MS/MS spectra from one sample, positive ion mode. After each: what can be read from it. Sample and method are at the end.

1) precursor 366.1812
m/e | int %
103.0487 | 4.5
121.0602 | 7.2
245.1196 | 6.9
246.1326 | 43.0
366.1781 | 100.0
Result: C19H25N3NaO3+; most likely C19H25N3O3 as [M+Na]+. No structure assigned. Another ion of the same compound would help confirm this. RT 14.4 min.
Annotated peaks: 121.0602 C3H9N2O3+; 246.1326 C12H19N2NaO2+•; 366.1781 C19H25N3NaO3+ precursor

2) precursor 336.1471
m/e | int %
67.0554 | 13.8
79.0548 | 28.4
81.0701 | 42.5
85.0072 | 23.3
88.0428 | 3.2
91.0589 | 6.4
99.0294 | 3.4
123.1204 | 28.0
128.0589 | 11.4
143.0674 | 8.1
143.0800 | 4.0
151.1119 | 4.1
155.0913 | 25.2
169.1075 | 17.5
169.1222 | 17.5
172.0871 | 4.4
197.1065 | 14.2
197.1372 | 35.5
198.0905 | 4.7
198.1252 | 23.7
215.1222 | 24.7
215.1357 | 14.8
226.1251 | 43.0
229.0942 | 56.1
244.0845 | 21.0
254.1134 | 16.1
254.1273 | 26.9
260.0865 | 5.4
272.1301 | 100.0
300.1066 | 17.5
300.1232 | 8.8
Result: By mass alone: 81.0701 C6H9+, 79.0548 C6H7+, 67.0554 C5H7+. Formula: undetermined. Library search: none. RT 14.5 min.

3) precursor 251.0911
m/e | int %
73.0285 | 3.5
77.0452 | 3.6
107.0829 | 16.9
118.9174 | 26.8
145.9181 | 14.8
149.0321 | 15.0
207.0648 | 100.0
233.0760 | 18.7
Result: Tentative composition C13H15O5+. RT 14.4 min.
Candidates for C13H14O5 [M+H]+, with the chance of each: 0.20 CC(O)Cc1cc(=O)c2c(CO)cc(O)cc2o1; 0.08 2-(2'-hydroxypropyl)-5-methyl-7,8-dihydroxy-chromone, Cc1cc(O)c(O)c2oc(CC(C)O)cc(=O)c12; 0.72 none of these
Annotated peaks: 207.0648 C11H11O4+ (C2H4O lost)

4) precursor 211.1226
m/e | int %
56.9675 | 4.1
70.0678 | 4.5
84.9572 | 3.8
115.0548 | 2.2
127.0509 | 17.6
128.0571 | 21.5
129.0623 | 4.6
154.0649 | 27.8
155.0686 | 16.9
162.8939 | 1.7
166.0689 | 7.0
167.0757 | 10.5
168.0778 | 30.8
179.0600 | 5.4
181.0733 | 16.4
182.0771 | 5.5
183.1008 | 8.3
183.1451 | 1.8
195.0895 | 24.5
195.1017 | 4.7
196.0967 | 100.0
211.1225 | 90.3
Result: C14H15N2+; most likely C14H14N2 as [M+H]+. No structure assigned. Much of the strong signal is not assigned to this ion. RT 14.5 min.

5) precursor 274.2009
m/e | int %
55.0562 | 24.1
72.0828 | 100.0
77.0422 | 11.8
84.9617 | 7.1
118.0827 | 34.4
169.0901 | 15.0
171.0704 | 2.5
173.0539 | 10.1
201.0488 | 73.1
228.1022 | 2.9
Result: Composition C14H28NO4+; not identified further. Much of the strong signal is not assigned to this ion. RT 14.4 min.

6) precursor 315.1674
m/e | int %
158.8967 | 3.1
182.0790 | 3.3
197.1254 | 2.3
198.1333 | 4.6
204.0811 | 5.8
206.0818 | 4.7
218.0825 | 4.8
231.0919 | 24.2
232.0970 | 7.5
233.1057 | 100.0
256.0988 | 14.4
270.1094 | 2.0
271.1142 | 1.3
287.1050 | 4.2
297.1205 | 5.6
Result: Tentative composition C16H24N2NaO3+. RT 14.5 min.
Annotated peaks: 206.0818 C11H12NO3+ (C5H12NNa lost); 218.0825 C12H12NO3+ (C4H12NNa lost)

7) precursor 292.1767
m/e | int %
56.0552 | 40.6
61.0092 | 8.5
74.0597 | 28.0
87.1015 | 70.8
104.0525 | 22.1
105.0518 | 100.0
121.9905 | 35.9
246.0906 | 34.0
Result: Composition C13H27N2O3S+; not identified further. What was isolated is the M+1 isotope of that ion. RT 14.6 min.

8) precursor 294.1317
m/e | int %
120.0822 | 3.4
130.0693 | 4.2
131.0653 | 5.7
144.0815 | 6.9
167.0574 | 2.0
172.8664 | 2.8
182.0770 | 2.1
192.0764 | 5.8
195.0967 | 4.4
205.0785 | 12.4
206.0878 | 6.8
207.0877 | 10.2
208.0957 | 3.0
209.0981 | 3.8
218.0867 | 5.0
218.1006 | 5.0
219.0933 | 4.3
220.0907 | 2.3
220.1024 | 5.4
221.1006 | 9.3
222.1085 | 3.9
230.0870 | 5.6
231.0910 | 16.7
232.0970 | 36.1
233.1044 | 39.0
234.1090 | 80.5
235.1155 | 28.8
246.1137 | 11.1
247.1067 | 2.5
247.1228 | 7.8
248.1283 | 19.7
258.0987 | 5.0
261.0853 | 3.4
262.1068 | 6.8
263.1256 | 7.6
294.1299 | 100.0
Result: Tentative composition C18H17N2O2+. What was isolated is the M+1 isotope of that ion. RT 14.5 min.

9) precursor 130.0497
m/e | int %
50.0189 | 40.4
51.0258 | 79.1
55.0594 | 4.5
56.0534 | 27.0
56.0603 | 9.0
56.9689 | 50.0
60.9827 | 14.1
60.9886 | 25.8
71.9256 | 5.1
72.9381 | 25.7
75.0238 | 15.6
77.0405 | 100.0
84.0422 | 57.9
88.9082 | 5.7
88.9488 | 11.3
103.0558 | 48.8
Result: Composition C5H8NO3+; not identified further. Much of the strong signal is not assigned to this ion. RT 14.4 min.

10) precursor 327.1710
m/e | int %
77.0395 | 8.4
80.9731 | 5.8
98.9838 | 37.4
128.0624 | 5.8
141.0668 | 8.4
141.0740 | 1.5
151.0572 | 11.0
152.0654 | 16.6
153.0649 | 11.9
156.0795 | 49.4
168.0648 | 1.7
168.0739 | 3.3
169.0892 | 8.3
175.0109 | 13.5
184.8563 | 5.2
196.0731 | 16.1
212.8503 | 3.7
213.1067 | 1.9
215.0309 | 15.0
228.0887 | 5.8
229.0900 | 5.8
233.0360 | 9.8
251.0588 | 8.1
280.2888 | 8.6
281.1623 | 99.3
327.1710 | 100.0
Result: Tentative composition C19H23N2O3+. RT 14.3 min.

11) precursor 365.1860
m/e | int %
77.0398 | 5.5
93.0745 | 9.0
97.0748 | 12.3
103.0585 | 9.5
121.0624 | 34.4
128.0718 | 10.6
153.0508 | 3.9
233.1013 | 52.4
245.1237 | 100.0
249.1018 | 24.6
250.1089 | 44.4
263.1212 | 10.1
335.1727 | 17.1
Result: By mass alone: 128.0718 C6H10NO2+, 77.0398 C6H5+. Formula: undetermined. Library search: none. RT 14.5 min.

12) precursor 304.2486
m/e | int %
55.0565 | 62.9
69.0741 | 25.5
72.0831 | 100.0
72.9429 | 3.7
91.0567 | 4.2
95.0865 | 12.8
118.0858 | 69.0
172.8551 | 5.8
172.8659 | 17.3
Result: Tentative composition C16H34NO4+. This spectrum alone may not be enough to confirm it. Much of the strong signal is not assigned to this ion. RT 14.7 min.

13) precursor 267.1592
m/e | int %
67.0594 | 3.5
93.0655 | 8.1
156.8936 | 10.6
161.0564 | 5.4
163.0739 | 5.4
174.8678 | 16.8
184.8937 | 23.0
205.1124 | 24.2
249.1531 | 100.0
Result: Tentative composition C15H23O4+. Much of the strong signal is not assigned to this ion. RT 14.6 min.

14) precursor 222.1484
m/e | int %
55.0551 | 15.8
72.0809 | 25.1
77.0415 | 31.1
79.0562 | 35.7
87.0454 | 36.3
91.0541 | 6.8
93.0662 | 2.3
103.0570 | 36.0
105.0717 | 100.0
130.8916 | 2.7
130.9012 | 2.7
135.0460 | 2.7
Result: Composition C13H20NO2+; not identified further. Much of the strong signal is not assigned to this ion. RT 14.6 min.

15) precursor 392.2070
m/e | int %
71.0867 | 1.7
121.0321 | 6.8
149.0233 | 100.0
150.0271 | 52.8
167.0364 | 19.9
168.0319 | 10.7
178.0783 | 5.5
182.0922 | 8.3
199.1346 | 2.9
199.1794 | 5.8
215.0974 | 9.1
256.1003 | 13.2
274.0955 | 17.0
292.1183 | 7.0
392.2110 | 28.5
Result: Tentative composition C22H26N5O2+. This spectrum alone may not be enough to confirm it. RT 14.5 min.
Candidates for C22H25N5O2 [M+H]+, with the chance of each: 0.39 Roquefortine D, C=CC(C)(C)C12CC3C(=O)NC(Cc4cnc[nH]4)C(=O)N3C1Nc1ccccc12; 0.08 CC(C)=CCC12CC3C(=O)NC(Cc4cnc[nH]4)C(=O)N3C1Nc1ccccc12; 0.04 CC(C)=CCc1[nH]c2ccccc2c1CC1NC(=O)C(Cc2cnc[nH]2)NC1=O; 0.49 none of these
Annotated peaks: 182.0922 C8H12N3O2+; 256.1003 C18H12N2+•; 292.1183 C16H14N5O+ (C6H12O lost); 392.2110 C22H26N5O2+ precursor

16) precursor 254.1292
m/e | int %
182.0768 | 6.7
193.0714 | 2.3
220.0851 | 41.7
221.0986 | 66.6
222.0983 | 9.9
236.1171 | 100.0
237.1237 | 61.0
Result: Tentative composition C15H16N3O+. RT 14.7 min.

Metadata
Source given for the study: vinegar
Mass spectrometer: Agilent 5977B,  TripleTOF5600
Material: commercial vinegar
Data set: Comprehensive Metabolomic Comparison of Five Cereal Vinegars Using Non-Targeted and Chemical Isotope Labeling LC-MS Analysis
Keywords: GC-MS, LC-MS
